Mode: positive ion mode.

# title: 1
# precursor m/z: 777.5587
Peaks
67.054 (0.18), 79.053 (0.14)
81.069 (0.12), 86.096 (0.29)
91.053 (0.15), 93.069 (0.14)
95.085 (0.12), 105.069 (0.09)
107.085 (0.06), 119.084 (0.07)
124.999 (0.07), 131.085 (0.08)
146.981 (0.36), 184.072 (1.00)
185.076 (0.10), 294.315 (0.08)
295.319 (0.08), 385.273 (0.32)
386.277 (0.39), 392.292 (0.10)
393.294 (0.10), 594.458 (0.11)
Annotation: Best ion formula, uncertain: C45H79NO7P+. Class: Glycerophospholipids. What was isolated is the M+1 isotope of that ion. RT 960 s.

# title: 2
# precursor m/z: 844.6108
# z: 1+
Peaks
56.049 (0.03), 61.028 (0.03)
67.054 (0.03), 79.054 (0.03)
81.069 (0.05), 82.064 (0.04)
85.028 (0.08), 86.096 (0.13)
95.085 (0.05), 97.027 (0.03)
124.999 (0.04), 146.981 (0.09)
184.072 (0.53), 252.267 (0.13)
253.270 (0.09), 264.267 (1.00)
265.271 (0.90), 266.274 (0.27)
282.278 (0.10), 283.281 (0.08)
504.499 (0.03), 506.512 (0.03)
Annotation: Low-mass fragments fit 95.085 C7H11+, 86.096 C5H12N+, 85.028 C4H5O2+. No formula scored well. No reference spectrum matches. RT 960 s.

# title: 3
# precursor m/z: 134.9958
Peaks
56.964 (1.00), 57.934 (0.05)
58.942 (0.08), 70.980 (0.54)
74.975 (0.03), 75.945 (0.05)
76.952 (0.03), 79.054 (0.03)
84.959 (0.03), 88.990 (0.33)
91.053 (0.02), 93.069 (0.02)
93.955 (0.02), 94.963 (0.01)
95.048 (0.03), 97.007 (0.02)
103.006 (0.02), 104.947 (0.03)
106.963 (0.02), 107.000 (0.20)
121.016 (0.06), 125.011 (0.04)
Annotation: Reads as calcium adduct ion (CaC2H7O4+). RT 961 s.

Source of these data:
Source: Homo sapiens
Instrument: Orbitrap Fusion Lumos
Study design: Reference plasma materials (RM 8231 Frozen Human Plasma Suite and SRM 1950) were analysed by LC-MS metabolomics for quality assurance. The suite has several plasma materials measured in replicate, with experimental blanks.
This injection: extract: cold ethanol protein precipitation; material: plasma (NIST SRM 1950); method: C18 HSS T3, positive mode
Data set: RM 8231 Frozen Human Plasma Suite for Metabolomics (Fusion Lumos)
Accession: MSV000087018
